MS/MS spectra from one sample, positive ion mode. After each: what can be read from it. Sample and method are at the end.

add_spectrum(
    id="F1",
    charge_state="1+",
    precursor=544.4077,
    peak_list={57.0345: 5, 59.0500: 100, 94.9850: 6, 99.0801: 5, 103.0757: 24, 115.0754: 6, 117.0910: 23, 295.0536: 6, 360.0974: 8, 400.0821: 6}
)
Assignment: Ion C26H58NO10+, likely [M+NH4]+ of C26H54O10; structure open. Confidence 0.83. Retention time: 3139 s.
Structure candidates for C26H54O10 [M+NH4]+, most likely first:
CC(O)COC(C)COC(C)COC(C)COC(C)COC(C)COC(C)COC(C)COCCO (in silico): 0.13
CC(CO)OCC(C)OCC(C)OCC(C)OCC(C)OCC(C)OCC(C)OCC(C)OCCO (in silico): 0.07
none of these: 0.80
Peak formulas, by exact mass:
m/z 117.0910 C6H13O2+
m/z 115.0754 C6H11O2+
m/z 103.0757 C5H11O2+
m/z 99.0801 C6H11O+
m/z 59.0500 C3H7O+

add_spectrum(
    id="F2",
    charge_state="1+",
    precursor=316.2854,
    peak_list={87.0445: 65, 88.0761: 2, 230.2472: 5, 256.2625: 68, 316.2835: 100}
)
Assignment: [M+H]+ of C18H37NO3; a weak lead is 2-[dodecyl(2-hydroxyethyl)amino]ethyl acetate, CCCCCCCCCCCCN(CCO)CCOC(C)=O or something close to it. Confidence 0.59. Retention time: 3140 s.
Structure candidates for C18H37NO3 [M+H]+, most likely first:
2-[dodecyl(2-hydroxyethyl)amino]ethyl acetate, CCCCCCCCCCCCN(CCO)CCOC(C)=O: 0.59
none of these: 0.41
Peak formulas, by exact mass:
m/z 316.2835 precursor
m/z 256.2625 C16H34NO+
m/z 230.2472 C14H32NO+
m/z 87.0445 C4H7O2+

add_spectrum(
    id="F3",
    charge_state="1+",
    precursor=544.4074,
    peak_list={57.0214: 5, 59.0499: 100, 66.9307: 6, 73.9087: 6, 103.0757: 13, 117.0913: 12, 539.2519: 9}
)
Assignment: Ion C26H58NO10+, likely [M+NH4]+ of C26H54O10; structure open. Confidence 0.83. Retention time: 3140 s.
Structure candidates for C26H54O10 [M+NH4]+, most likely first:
CC(O)COC(C)COC(C)COC(C)COC(C)COC(C)COC(C)COC(C)COCCO (in silico): 0.13
CC(CO)OCC(C)OCC(C)OCC(C)OCC(C)OCC(C)OCC(C)OCC(C)OCCO (in silico): 0.07
none of these: 0.80
Peak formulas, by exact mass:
m/z 117.0913 C6H13O2+
m/z 103.0757 C5H11O2+
m/z 59.0499 C3H7O+

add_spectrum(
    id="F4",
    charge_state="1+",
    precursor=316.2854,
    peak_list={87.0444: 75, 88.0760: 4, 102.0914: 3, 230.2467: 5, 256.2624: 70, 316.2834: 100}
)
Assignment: [M+H]+ of C18H37NO3; a weak lead is 2-[dodecyl(2-hydroxyethyl)amino]ethyl acetate, CCCCCCCCCCCCN(CCO)CCOC(C)=O or something close to it. Confidence 0.59. Retention time: 3141 s.
Structure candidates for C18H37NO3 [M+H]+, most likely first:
2-[dodecyl(2-hydroxyethyl)amino]ethyl acetate, CCCCCCCCCCCCN(CCO)CCOC(C)=O: 0.59
none of these: 0.41
Peak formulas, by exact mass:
m/z 316.2834 precursor
m/z 256.2624 C16H34NO+
m/z 230.2467 C14H32NO+
m/z 102.0914 C5H12NO+
m/z 88.0760 C4H10NO+
m/z 87.0444 C4H7O2+

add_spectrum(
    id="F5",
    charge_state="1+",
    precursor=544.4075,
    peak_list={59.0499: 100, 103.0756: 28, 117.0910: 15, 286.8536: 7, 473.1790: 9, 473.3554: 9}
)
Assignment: Ion C26H58NO10+, likely [M+NH4]+ of C26H54O10; structure open. Confidence 0.83. Retention time: 3142 s.
Structure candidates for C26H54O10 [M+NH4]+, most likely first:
CC(O)COC(C)COC(C)COC(C)COC(C)COC(C)COC(C)COC(C)COCCO (in silico): 0.13
CC(CO)OCC(C)OCC(C)OCC(C)OCC(C)OCC(C)OCC(C)OCC(C)OCCO (in silico): 0.07
none of these: 0.80
Peak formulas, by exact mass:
m/z 117.0910 C6H13O2+
m/z 103.0756 C5H11O2+
m/z 59.0499 C3H7O+

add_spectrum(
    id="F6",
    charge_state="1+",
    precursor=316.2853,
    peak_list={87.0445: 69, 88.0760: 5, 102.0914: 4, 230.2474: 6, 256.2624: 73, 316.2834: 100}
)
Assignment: [M+H]+ of C18H37NO3; a weak lead is 2-[dodecyl(2-hydroxyethyl)amino]ethyl acetate, CCCCCCCCCCCCN(CCO)CCOC(C)=O or something close to it. Confidence 0.59. Retention time: 3143 s.
Structure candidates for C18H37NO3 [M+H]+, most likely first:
2-[dodecyl(2-hydroxyethyl)amino]ethyl acetate, CCCCCCCCCCCCN(CCO)CCOC(C)=O: 0.59
none of these: 0.41
Peak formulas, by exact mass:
m/z 316.2834 precursor
m/z 256.2624 C16H34NO+
m/z 230.2474 C14H32NO+
m/z 102.0914 C5H12NO+
m/z 88.0760 C4H10NO+
m/z 87.0445 C4H7O2+

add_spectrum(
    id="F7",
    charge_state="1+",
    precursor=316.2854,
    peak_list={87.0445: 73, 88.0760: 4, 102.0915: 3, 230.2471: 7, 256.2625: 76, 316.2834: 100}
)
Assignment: [M+H]+ of C18H37NO3; a weak lead is 2-[dodecyl(2-hydroxyethyl)amino]ethyl acetate, CCCCCCCCCCCCN(CCO)CCOC(C)=O or something close to it. Confidence 0.59. Retention time: 3144 s.
Structure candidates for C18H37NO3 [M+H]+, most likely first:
2-[dodecyl(2-hydroxyethyl)amino]ethyl acetate, CCCCCCCCCCCCN(CCO)CCOC(C)=O: 0.59
none of these: 0.41
Peak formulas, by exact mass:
m/z 316.2834 precursor
m/z 256.2625 C16H34NO+
m/z 230.2471 C14H32NO+
m/z 88.0760 C4H10NO+
m/z 87.0445 C4H7O2+

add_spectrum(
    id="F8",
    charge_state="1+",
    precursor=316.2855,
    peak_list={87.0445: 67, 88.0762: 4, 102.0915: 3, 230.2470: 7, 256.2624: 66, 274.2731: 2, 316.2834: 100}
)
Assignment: [M+H]+ of C18H37NO3; a weak lead is 2-[dodecyl(2-hydroxyethyl)amino]ethyl acetate, CCCCCCCCCCCCN(CCO)CCOC(C)=O or something close to it. Confidence 0.59. Retention time: 3146 s.
Structure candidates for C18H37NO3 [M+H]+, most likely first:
2-[dodecyl(2-hydroxyethyl)amino]ethyl acetate, CCCCCCCCCCCCN(CCO)CCOC(C)=O: 0.59
none of these: 0.41
Peak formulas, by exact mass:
m/z 316.2834 precursor
m/z 256.2624 C16H34NO+
m/z 230.2470 C14H32NO+
m/z 102.0915 C5H12NO+
m/z 88.0762 C4H10NO+
m/z 87.0445 C4H7O2+

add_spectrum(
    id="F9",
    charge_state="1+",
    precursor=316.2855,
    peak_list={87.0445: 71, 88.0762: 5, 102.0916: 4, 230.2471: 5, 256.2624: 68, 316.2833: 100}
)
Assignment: [M+H]+ of C18H37NO3; a weak lead is 2-[dodecyl(2-hydroxyethyl)amino]ethyl acetate, CCCCCCCCCCCCN(CCO)CCOC(C)=O or something close to it. Confidence 0.59. Retention time: 3149 s.
Structure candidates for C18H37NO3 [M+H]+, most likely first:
2-[dodecyl(2-hydroxyethyl)amino]ethyl acetate, CCCCCCCCCCCCN(CCO)CCOC(C)=O: 0.59
none of these: 0.41
Peak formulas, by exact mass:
m/z 316.2833 precursor
m/z 256.2624 C16H34NO+
m/z 230.2471 C14H32NO+
m/z 102.0916 C5H12NO+
m/z 88.0762 C4H10NO+
m/z 87.0445 C4H7O2+

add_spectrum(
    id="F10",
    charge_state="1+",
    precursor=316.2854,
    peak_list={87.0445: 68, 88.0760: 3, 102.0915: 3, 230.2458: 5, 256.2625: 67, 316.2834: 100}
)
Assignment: [M+H]+ of C18H37NO3; a weak lead is 2-[dodecyl(2-hydroxyethyl)amino]ethyl acetate, CCCCCCCCCCCCN(CCO)CCOC(C)=O or something close to it. Confidence 0.59. Retention time: 3150 s.
Structure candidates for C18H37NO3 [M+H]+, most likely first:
2-[dodecyl(2-hydroxyethyl)amino]ethyl acetate, CCCCCCCCCCCCN(CCO)CCOC(C)=O: 0.59
none of these: 0.41
Peak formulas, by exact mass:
m/z 316.2834 precursor
m/z 256.2625 C16H34NO+
m/z 102.0915 C5H12NO+
m/z 88.0760 C4H10NO+
m/z 87.0445 C4H7O2+

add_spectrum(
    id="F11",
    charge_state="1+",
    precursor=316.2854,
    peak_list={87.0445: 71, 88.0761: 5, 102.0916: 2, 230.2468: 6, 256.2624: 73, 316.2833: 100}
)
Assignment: [M+H]+ of C18H37NO3; a weak lead is 2-[dodecyl(2-hydroxyethyl)amino]ethyl acetate, CCCCCCCCCCCCN(CCO)CCOC(C)=O or something close to it. Confidence 0.59. Retention time: 3152 s.
Structure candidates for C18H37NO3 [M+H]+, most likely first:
2-[dodecyl(2-hydroxyethyl)amino]ethyl acetate, CCCCCCCCCCCCN(CCO)CCOC(C)=O: 0.59
none of these: 0.41
Peak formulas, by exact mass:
m/z 316.2833 precursor
m/z 256.2624 C16H34NO+
m/z 230.2468 C14H32NO+
m/z 88.0761 C4H10NO+
m/z 87.0445 C4H7O2+

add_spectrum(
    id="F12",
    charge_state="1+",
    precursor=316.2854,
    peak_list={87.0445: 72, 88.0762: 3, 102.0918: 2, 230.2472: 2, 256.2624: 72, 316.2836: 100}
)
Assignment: [M+H]+ of C18H37NO3; a weak lead is 2-[dodecyl(2-hydroxyethyl)amino]ethyl acetate, CCCCCCCCCCCCN(CCO)CCOC(C)=O or something close to it. Confidence 0.59. Retention time: 3154 s.
Structure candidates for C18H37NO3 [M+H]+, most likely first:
2-[dodecyl(2-hydroxyethyl)amino]ethyl acetate, CCCCCCCCCCCCN(CCO)CCOC(C)=O: 0.59
none of these: 0.41
Peak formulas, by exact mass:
m/z 316.2836 precursor
m/z 256.2624 C16H34NO+
m/z 88.0762 C4H10NO+
m/z 87.0445 C4H7O2+

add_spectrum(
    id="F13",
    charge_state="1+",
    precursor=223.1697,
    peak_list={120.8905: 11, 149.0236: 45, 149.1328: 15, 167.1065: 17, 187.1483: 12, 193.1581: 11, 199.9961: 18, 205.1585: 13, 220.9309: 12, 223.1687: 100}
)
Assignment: Tentative composition C14H23O2+. Retention time: 3165 s.

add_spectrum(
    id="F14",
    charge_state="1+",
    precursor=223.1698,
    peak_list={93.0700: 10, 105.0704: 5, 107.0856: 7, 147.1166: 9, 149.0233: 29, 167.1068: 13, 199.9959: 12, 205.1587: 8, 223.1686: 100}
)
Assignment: The ion is C14H23O2+. This scan alone may not settle the call. Confidence 0.96. Retention time: 3166 s.
Peak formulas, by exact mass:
m/z 223.1686 precursor
m/z 205.1587 C14H21O+
m/z 167.1068 C10H15O2+
m/z 147.1166 C11H15+
m/z 107.0856 C8H11+
m/z 105.0704 C8H9+
m/z 93.0700 C7H9+

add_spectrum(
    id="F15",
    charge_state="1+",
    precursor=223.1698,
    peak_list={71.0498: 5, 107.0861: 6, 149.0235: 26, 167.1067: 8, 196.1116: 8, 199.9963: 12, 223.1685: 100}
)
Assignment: The ion is C14H23O2+. This scan alone may not settle the call. Retention time: 3173 s.

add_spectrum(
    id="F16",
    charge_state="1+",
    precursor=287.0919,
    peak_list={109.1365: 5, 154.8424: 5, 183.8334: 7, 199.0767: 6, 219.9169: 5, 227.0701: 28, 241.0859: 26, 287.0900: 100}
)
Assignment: The ion is C16H15O5+. This scan alone may not settle the call. Confidence 0.95. Retention time: 3173 s.
Structure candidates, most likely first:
Nigrosporin B, COC1=CC(=O)c2c(cc3c(c2O)CC(O)C(C)(O)C3)C1=O as [M+H-H2O]+: 0.12
1-acetyl-2,8-dihydroxy-6-methyl-1,2-dihydroxanthen-9-one, CC(=O)C1c2c(oc3cc(C)cc(O)c3c2=O)C=CC1O as [M+H]+: 0.06
Cc1coc2cc3oc(=O)c(CCC(=O)O)c(C)c3cc12 as [M+H]+: 0.04
none of these: 0.78
Peak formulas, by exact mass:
m/z 287.0900 precursor
m/z 241.0859 C15H13O3+
m/z 227.0701 C14H11O3+

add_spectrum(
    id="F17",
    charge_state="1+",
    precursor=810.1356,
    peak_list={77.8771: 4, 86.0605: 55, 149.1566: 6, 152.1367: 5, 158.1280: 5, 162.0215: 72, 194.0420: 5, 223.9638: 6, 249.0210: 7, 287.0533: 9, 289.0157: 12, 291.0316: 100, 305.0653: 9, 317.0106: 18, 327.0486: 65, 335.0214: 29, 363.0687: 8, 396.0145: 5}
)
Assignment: Fragments with one fitting formula: 158.1280 C7H16N3O+, 86.0605 C4H8NO+. Retention time: 3177 s.

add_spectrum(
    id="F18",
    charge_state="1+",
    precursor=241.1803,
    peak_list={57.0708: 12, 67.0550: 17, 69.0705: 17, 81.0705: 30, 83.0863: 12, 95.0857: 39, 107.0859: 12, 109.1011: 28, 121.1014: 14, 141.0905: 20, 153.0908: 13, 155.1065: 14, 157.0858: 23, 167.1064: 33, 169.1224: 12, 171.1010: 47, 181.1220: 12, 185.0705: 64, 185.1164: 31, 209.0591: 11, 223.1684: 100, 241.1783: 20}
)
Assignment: Ion C14H25O3+, likely [M+H]+ of C14H24O3; structure open. Confidence 0.79. Retention time: 3177 s.
Peak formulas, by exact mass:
m/z 241.1783 precursor
m/z 223.1684 C14H23O2+
m/z 185.1164 C10H17O3+
m/z 181.1220 C11H17O2+
m/z 171.1010 C9H15O3+
m/z 169.1224 C10H17O2+
m/z 167.1064 C10H15O2+
m/z 157.0858 C8H13O3+
m/z 155.1065 C9H15O2+
m/z 153.0908 C9H13O2+
m/z 141.0905 C8H13O2+
m/z 121.1014 C9H13+
m/z 109.1011 C8H13+
m/z 107.0859 C8H11+
m/z 95.0857 C7H11+
m/z 83.0863 C6H11+
m/z 81.0705 C6H9+
m/z 69.0705 C5H9+
m/z 67.0550 C5H7+
m/z 57.0708 C4H9+

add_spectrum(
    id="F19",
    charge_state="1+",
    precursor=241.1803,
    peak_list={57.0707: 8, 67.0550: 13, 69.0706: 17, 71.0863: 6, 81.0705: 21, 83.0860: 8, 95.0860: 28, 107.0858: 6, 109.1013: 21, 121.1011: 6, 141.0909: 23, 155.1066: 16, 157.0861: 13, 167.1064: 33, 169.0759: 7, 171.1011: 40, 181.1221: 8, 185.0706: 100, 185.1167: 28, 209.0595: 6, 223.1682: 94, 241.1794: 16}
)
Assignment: Ion C14H25O3+, likely [M+H]+ of C14H24O3; structure open. Confidence 0.77. Retention time: 3179 s.
Peak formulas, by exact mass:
m/z 241.1794 precursor
m/z 223.1682 C14H23O2+
m/z 185.1167 C10H17O3+
m/z 181.1221 C11H17O2+
m/z 171.1011 C9H15O3+
m/z 167.1064 C10H15O2+
m/z 157.0861 C8H13O3+
m/z 155.1066 C9H15O2+
m/z 141.0909 C8H13O2+
m/z 121.1011 C9H13+
m/z 109.1013 C8H13+
m/z 107.0858 C8H11+
m/z 95.0860 C7H11+
m/z 83.0860 C6H11+
m/z 81.0705 C6H9+
m/z 71.0863 C5H11+
m/z 69.0706 C5H9+
m/z 67.0550 C5H7+
m/z 57.0707 C4H9+

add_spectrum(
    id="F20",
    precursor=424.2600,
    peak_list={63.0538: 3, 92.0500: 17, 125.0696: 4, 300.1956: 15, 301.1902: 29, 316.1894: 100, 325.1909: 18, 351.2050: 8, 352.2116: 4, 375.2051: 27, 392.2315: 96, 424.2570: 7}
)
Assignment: Ion C25H34N3O3+, likely [M+H]+ of C25H33N3O3; structure open. This scan alone may not settle the call. Confidence 0.75. Retention time: 3180 s.
Peak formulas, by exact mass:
m/z 424.2570 precursor
m/z 392.2315 C24H30N3O2+
m/z 375.2051 C24H27N2O2+
m/z 351.2050 C22H27N2O2+
m/z 325.1909 C20H25N2O2+
m/z 316.1894 C19H26NO3+
m/z 301.1902 C18H25N2O2+
m/z 300.1956 C19H26NO2+
m/z 92.0500 C6H6N+

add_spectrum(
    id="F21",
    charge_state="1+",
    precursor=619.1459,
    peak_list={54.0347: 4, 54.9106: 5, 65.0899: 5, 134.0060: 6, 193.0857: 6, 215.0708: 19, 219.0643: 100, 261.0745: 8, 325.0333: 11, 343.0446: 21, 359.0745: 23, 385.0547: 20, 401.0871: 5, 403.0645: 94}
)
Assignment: Ion C32H27O13+, likely [M+H]+ of C32H26O13; structure open. Confidence 0.71. Retention time: 3182 s.
Peak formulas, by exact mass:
m/z 403.0645 C19H15O10+
m/z 401.0871 C20H17O9+
m/z 385.0547 C19H13O9+
m/z 359.0745 C18H15O8+
m/z 343.0446 C17H11O8+
m/z 325.0333 C17H9O7+
m/z 261.0745 C14H13O5+
m/z 219.0643 C12H11O4+
m/z 215.0708 C13H11O3+
m/z 193.0857 C11H13O3+

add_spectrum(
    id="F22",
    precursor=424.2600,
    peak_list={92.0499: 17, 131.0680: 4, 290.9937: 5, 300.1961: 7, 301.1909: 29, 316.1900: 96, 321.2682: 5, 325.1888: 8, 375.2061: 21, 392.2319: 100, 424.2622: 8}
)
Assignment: Ion C25H34N3O3+, likely [M+H]+ of C25H33N3O3; structure open. This scan alone may not settle the call. Confidence 0.75. Retention time: 3182 s.
Peak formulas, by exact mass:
m/z 424.2622 precursor
m/z 392.2319 C24H30N3O2+
m/z 375.2061 C24H27N2O2+
m/z 325.1888 C20H25N2O2+
m/z 316.1900 C19H26NO3+
m/z 301.1909 C18H25N2O2+
m/z 300.1961 C19H26NO2+
m/z 92.0499 C6H6N+

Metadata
Species: Streptomyces coelicolor
Acquired on: Diones UltiMate 3000
Preparation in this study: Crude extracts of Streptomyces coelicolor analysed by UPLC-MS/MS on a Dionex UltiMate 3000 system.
Project: Streptomyces data August 2019
